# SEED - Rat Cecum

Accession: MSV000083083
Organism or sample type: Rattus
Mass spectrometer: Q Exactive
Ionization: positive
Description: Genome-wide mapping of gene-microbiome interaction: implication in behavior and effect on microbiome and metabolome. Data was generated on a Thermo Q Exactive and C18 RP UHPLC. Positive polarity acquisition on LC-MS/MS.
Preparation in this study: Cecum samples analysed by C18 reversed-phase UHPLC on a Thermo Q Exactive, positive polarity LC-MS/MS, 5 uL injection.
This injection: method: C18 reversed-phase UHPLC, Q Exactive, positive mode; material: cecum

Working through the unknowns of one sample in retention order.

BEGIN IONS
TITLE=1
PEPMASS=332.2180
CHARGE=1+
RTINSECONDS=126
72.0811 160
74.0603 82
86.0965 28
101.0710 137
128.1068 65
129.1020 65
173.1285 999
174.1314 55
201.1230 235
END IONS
C15H30N3O5+; most likely C15H29N3O5 as [M+H]+. No structure assigned. Likely class: Carboxylic acids and derivatives. Confidence 1.00.
Assigned peaks: 72.0811: C4H10N+; 74.0603: C3H8NO+; 101.0710: C4H9N2O+; 128.1068: C7H14NO+; 129.1020: C6H13N2O+; 173.1285: C8H17N2O2+; 201.1230: C9H17N2O3+
Possible structures for C15H29N3O5 [M+H]+ (probability): Thr-Val-Leu, CC(C)CC(NC(=O)C(NC(=O)C(N)C(C)O)C(C)C)C(=O)O, p=0.21; Thr-Val-Ile, CCC(C)C(NC(=O)C(NC(=O)C(N)C(C)O)C(C)C)C(=O)O, p=0.09; other, p=0.70

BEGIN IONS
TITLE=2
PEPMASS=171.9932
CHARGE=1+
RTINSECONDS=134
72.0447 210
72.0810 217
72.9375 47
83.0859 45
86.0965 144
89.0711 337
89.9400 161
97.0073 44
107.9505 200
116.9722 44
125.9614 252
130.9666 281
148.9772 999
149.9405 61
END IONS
Likely inorganic or metal-containing ion. Confidence 0.80.

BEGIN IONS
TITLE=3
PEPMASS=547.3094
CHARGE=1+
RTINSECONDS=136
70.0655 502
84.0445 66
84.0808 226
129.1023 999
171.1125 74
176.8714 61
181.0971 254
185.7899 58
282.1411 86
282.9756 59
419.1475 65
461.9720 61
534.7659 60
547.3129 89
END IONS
Ion formula probably C23H43N6O9+. Confidence 0.53.
Assigned peaks: 70.0655: C4H8N+; 84.0445: C4H6NO+; 84.0808: C5H10N+; 129.1023: C6H13N2O+; 171.1125: C8H15N2O2+; 181.0971: C9H13N2O2+; 282.1411: C8H20N5O6+; 547.3129: C23H43N6O9+ precursor

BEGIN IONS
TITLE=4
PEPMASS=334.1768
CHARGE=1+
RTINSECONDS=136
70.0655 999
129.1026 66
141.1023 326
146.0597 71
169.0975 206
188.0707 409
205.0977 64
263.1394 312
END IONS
[M+H]+ of C17H23N3O4; probably Ala-Pro-Phe, CC(N)C(=O)N1CCCC1C(=O)NC(Cc1ccccc1)C(=O)O or a near isomer. Likely class: Polypeptides. Confidence 0.75.
Assigned peaks: 70.0655: C4H8N+; 129.1026: C6H13N2O+; 141.1023: C7H13N2O+; 146.0597: C9H8NO+; 169.0975: C8H13N2O2+; 188.0707: C11H10NO2+; 205.0977: C11H13N2O2+; 263.1394: C14H19N2O3+
Possible structures for C17H23N3O4 [M+H]+ (probability): Ala-Pro-Phe, CC(N)C(=O)N1CCCC1C(=O)NC(Cc1ccccc1)C(=O)O, p=0.75; other, p=0.25

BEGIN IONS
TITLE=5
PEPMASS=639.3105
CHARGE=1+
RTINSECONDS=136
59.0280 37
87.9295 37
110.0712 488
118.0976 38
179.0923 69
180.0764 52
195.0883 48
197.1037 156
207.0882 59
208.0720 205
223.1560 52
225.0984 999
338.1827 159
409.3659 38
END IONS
Ion formula probably C27H43N8O10+. Confidence 0.62.
Assigned peaks: 110.0712: C5H8N3+; 180.0764: C8H10N3O2+; 195.0883: C8H11N4O2+; 197.1037: C8H13N4O2+; 207.0882: C9H11N4O2+; 208.0720: C9H10N3O3+; 223.1560: C11H19N4O+; 225.0984: C9H13N4O3+; 338.1827: C15H24N5O4+

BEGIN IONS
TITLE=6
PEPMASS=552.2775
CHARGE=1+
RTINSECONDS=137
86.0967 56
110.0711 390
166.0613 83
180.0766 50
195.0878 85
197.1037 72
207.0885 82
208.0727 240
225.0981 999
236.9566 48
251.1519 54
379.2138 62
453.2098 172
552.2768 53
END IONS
Ion formula probably C24H38N7O8+. Confidence 0.81.
Assigned peaks: 86.0967: C5H12N+; 110.0711: C5H8N3+; 166.0613: C7H8N3O2+; 180.0766: C8H10N3O2+; 195.0878: C8H11N4O2+; 197.1037: C8H13N4O2+; 207.0885: C9H11N4O2+; 225.0981: C9H13N4O3+; 379.2138: C22H27N4O2+; 453.2098: C19H29N6O7+; 552.2768: C24H38N7O8+ precursor

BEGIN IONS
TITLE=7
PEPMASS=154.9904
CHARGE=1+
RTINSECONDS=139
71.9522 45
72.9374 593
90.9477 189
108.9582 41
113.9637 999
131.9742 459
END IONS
Likely inorganic or metal-containing ion. Confidence 0.80.

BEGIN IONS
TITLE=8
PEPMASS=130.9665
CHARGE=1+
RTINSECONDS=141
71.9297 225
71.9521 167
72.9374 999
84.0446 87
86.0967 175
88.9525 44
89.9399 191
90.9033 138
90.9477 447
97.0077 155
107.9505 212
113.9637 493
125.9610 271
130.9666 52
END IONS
Likely inorganic or metal-containing ion. Confidence 0.80.

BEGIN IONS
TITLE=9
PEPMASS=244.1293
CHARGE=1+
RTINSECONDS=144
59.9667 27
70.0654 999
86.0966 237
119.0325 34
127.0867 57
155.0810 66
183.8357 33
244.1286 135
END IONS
[M+H]+ of C10H17N3O4; a weak lead is Pro-Gly-Ala, CC(NC(=O)CNC(=O)C1CCCN1)C(=O)O or something close to it. Likely class: Carboxylic acids and derivatives. Confidence 0.51.
Assigned peaks: 70.0654: C4H8N+; 86.0966: C5H12N+; 127.0867: C6H11N2O+; 155.0810: C7H11N2O2+; 244.1286: C10H18N3O4+ precursor
Possible structures for C10H17N3O4 [M+H]+ (probability): Pro-Gly-Ala, CC(NC(=O)CNC(=O)C1CCCN1)C(=O)O, p=0.44; other, p=0.56

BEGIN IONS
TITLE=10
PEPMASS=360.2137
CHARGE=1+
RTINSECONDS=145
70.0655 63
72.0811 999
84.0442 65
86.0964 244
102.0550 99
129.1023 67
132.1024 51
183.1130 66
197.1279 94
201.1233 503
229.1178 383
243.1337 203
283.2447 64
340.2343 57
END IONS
C16H30N3O6+; most likely C16H29N3O6 as [M+H]+. No structure assigned. Confidence 0.96.
Assigned peaks: 70.0655: C4H8N+; 72.0811: C4H10N+; 84.0442: C4H6NO+; 86.0964: C5H12N+; 102.0550: C4H8NO2+; 129.1023: C6H13N2O+; 132.1024: C6H14NO2+; 183.1130: C9H15N2O2+; 197.1279: C10H17N2O2+; 201.1233: C9H17N2O3+; 229.1178: C10H17N2O4+; 243.1337: C11H19N2O4+
Possible structures for C16H29N3O6 [M+H]+ (probability): Val-Glu-Ile, CCC(C)C(NC(=O)C(CCC(=O)O)NC(=O)C(N)C(C)C)C(=O)O, p=0.07; Glu-Val-Ile, CCC(C)C(NC(=O)C(NC(=O)C(N)CCC(=O)O)C(C)C)C(=O)O, p=0.03; other, p=0.90

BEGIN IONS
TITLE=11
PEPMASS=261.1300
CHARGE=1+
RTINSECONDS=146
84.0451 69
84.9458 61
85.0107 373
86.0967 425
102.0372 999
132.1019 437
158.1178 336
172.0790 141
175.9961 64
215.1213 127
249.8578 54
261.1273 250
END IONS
Formula: undetermined. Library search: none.

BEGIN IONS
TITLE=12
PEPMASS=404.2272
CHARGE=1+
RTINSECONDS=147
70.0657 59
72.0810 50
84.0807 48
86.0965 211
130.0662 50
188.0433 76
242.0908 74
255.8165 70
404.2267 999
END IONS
Fragments with one fitting formula: 86.0965 C5H12N+, 84.0807 C5H10N+, 72.0810 C4H10N+, 70.0657 C4H8N+. Commonly read as 86.0965 (leucine or isoleucine immonium), 84.0807 (lysine or pipecolate immonium), 70.0657 (proline immonium), though other structures fit. Formula: undetermined. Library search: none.

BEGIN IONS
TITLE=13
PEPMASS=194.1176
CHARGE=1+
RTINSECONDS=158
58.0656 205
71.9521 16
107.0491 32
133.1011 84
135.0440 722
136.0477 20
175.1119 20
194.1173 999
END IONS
[M]+ of C11H16NO2; best candidate, uncertain: (4-carboxyphenyl)methyl-trimethylazanium, C[N+](C)(C)Cc1ccc(C(=O)O)cc1. Confidence 0.57.
Assigned peaks: 58.0656: C3H8N+; 107.0491: C7H7O+; 133.1011: C10H13+; 135.0440: C8H7O2+; 194.1173: C11H16NO2+ precursor
Possible structures for C11H16NO2 [M]+ (probability): (4-carboxyphenyl)methyl-trimethylazanium, C[N+](C)(C)Cc1ccc(C(=O)O)cc1, p=0.57; (3-carboxyphenyl)methyl-trimethylazanium, C[N+](C)(C)Cc1cccc(C(=O)O)c1, p=0.06; other, p=0.37

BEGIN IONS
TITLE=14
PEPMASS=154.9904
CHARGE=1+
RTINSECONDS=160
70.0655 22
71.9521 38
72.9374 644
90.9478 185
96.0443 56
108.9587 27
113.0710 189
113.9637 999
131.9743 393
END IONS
Likely inorganic or metal-containing ion. Confidence 0.80.

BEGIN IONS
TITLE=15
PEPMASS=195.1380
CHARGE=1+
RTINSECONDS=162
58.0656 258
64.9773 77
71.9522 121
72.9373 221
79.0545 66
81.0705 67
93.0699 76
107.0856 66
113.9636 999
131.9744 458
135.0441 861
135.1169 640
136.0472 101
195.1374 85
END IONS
C12H19O2+; most likely C12H18O2 as [M+H]+. No structure assigned. Some main peaks are unassigned, so the spectrum may be mixed.

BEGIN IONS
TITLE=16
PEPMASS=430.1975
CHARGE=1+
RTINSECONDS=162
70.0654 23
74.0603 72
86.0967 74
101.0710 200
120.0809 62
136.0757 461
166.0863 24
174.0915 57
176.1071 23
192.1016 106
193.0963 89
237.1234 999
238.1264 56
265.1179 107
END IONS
[M+H]+ of C22H27N3O6; probably Thr-Tyr-Phe, CC(O)C(N)C(=O)NC(Cc1ccc(O)cc1)C(=O)NC(Cc1ccccc1)C(=O)O or a near isomer. Confidence 0.74.
Assigned peaks: 74.0603: C3H8NO+; 86.0967: C5H12N+; 101.0710: C4H9N2O+; 120.0809: C8H10N+; 136.0757: C8H10NO+; 174.0915: C11H12NO+; 192.1016: C11H14NO2+; 193.0963: C10H13N2O2+; 237.1234: C12H17N2O3+; 265.1179: C13H17N2O4+
Possible structures for C22H27N3O6 [M+H]+ (probability): Thr-Tyr-Phe, CC(O)C(N)C(=O)NC(Cc1ccc(O)cc1)C(=O)NC(Cc1ccccc1)C(=O)O, p=0.74; other, p=0.26

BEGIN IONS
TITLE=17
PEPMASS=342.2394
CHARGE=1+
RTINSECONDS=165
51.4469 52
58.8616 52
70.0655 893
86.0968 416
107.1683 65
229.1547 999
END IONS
[M+H]+ of C17H31N3O4; probably diprotin A, CCC(C)C(N)C(=O)N1CCCC1C(=O)NC(C(=O)O)C(C)CC or a near isomer. Confidence 0.79.
Assigned peaks: 70.0655: C4H8N+; 86.0968: C5H12N+; 229.1547: C11H21N2O3+

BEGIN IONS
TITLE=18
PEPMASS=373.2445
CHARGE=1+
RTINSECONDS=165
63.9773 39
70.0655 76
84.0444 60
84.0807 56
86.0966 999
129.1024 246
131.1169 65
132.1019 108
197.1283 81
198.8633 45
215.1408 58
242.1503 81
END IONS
C17H33N4O5+; most likely C17H32N4O5 as [M+H]+. No structure assigned. A better scan would help confirm this. Confidence 0.92.
Assigned peaks: 70.0655: C4H8N+; 84.0444: C4H6NO+; 84.0807: C5H10N+; 86.0966: C5H12N+; 129.1024: C6H13N2O+; 131.1169: C6H15N2O+; 132.1019: C6H14NO2+; 197.1283: C10H17N2O2+; 242.1503: C11H20N3O3+

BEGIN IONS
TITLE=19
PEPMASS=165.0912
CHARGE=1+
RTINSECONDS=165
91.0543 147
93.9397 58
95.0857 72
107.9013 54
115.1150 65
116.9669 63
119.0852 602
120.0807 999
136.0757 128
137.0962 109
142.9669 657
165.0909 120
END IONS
Precursor loses CO to 137.0962, CH2O2 to 119.0852. Fragments with one fitting formula: 137.0962 C9H13O+, 136.0757 C8H10NO+, 120.0807 C8H10N+, 119.0852 C9H11+, 95.0857 C7H11+, 91.0543 C7H7+. Commonly read as 120.0807 (phenylalanine immonium), though other structures fit. Formula: undetermined. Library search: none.

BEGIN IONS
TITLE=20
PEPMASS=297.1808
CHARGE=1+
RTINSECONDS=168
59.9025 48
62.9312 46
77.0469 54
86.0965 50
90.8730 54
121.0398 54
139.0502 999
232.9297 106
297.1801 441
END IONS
C15H25N2O4+; most likely C15H24N2O4 as [M+H]+. No structure assigned. A better scan would help confirm this. Confidence 0.77.
Assigned peaks: 86.0965: C5H12N+; 121.0398: C6H5N2O+; 139.0502: C6H7N2O2+; 297.1801: C15H25N2O4+ precursor
Possible structures for C15H24N2O4 [M+H]+ (probability): CCOC(=O)c1cnn(C)c1COC1CCCC(OC)C1, p=0.10; other, p=0.90

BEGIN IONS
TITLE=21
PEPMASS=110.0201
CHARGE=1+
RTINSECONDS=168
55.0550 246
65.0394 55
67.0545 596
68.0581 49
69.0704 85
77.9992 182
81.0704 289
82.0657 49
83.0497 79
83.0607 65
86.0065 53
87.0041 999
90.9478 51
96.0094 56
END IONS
Likely magnesium adduct ion: MgC2H4N3O+. A better scan would help confirm this. Confidence 0.90.

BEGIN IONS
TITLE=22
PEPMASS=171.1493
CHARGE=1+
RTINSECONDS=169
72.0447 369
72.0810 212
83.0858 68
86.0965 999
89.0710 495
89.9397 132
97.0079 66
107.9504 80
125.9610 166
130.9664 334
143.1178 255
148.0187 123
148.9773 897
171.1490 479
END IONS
C9H19N2O+; most likely C9H18N2O as [M+H]+. No structure assigned. A better scan would help confirm this. Confidence 0.84.
Assigned peaks: 72.0447: C3H6NO+; 72.0810: C4H10N+; 83.0858: C6H11+; 86.0965: C5H12N+; 89.0710: C3H9N2O+; 143.1178: C7H15N2O+; 171.1490: C9H19N2O+ precursor
Possible structures for C9H18N2O [M+H]+ (probability): 3-Cyclohexyl-1,1-dimethylurea, CN(C)C(=O)NC1CCCCC1, p=0.45; other, p=0.55

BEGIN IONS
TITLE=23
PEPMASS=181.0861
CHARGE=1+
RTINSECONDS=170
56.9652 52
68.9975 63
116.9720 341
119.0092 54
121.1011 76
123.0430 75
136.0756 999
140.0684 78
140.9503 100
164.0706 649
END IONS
Ion formula probably C10H13O3+. A better scan would help confirm this. Some main peaks are unassigned, so the spectrum may be mixed.

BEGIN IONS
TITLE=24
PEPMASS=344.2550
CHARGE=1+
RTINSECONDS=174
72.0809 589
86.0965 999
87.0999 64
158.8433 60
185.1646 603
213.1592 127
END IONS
[M+H]+ of C17H33N3O4; a weak lead is Val-Leu-Ile, CCC(C)C(NC(=O)C(CC(C)C)NC(=O)C(N)C(C)C)C(=O)O or something close to it. Likely class: Polypeptides. Confidence 0.52.
Assigned peaks: 72.0809: C4H10N+; 86.0965: C5H12N+; 185.1646: C10H21N2O+; 213.1592: C11H21N2O2+
Possible structures for C17H33N3O4 [M+H]+ (probability): Val-Ile-Ile, CCC(C)C(NC(=O)C(NC(=O)C(N)C(C)C)C(C)CC)C(=O)O, p=0.06; Val-Ile-Leu, CCC(C)C(NC(=O)C(N)C(C)C)C(=O)NC(CC(C)C)C(=O)O, p=0.04; Val-Leu-Ile, CCC(C)C(NC(=O)C(CC(C)C)NC(=O)C(N)C(C)C)C(=O)O, p=0.03; other, p=0.87

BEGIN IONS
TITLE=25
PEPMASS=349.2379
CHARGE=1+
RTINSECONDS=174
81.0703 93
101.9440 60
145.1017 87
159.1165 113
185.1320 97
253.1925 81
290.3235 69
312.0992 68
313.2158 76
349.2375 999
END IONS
Ion formula probably C21H33O4+. Confidence 0.50.
Assigned peaks: 81.0703: C6H9+; 145.1017: C11H13+; 159.1165: C12H15+; 185.1320: C14H17+; 313.2158: C21H29O2+; 349.2375: C21H33O4+ precursor
Possible structures (probability): CC(=O)C1(O)CCC2C3CCC4CC(=O)CCC4(C)C3C(O)CC21C as [M+H]+, p=0.16; CC12CCC(O)CC1CCC1C2C(O)CC2(C)C1CCC2(O)C(=O)CO as [M+H-H2O]+, p=0.05; CC(=O)OC1CCC2(C)C3CCC4(C)C(=O)CCC4C3CCC2(O)C1 as [M+H]+, p=0.04; CC(=O)OC1CCC2(C)C(CCC3C4CCC(=O)C4(C)CC(O)C32)C1 as [M+H]+, p=0.03; other, p=0.72

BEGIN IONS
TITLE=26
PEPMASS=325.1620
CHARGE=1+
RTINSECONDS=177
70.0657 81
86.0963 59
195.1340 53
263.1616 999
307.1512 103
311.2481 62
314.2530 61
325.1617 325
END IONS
Ion formula C15H26NaO6+; adduct and structure open. A better scan would help confirm this. Confidence 0.94.
Assigned peaks: 263.1616: C14H24NaO3+; 307.1512: C15H24NaO5+; 325.1617: C15H26NaO6+ precursor

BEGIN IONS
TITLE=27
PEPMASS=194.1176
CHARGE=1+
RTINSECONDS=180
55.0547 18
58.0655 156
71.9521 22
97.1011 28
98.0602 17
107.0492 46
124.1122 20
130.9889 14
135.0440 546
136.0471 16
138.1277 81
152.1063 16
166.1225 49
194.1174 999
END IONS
[M]+ of C11H16NO2; best candidate, uncertain: (4-carboxyphenyl)methyl-trimethylazanium, C[N+](C)(C)Cc1ccc(C(=O)O)cc1. Confidence 0.55.
Assigned peaks: 58.0655: C3H8N+; 97.1011: C7H13+; 107.0492: C7H7O+; 135.0440: C8H7O2+; 138.1277: C9H16N+; 166.1225: C10H16NO+; 194.1174: C11H16NO2+ precursor
Possible structures for C11H16NO2 [M]+ (probability): (4-carboxyphenyl)methyl-trimethylazanium, C[N+](C)(C)Cc1ccc(C(=O)O)cc1, p=0.55; (3-carboxyphenyl)methyl-trimethylazanium, C[N+](C)(C)Cc1cccc(C(=O)O)c1, p=0.06; other, p=0.39

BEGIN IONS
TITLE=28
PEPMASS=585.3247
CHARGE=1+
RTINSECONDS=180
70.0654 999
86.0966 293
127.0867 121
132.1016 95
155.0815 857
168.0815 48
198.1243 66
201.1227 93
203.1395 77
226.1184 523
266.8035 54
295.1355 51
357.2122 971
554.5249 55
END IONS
C26H45N6O9+; most likely C26H44N6O9 as [M+H]+. No structure assigned. Confidence 0.89.
Assigned peaks: 70.0654: C4H8N+; 86.0966: C5H12N+; 127.0867: C6H11N2O+; 132.1016: C6H14NO2+; 155.0815: C7H11N2O2+; 168.0815: C12H10N+; 198.1243: C9H16N3O2+; 201.1227: C9H17N2O3+; 203.1395: C9H19N2O3+; 226.1184: C10H16N3O3+; 295.1355: C8H19N6O6+

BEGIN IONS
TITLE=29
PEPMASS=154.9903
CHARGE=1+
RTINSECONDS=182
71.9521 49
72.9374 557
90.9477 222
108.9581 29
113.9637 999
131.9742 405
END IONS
Likely inorganic or metal-containing ion. Confidence 0.80.
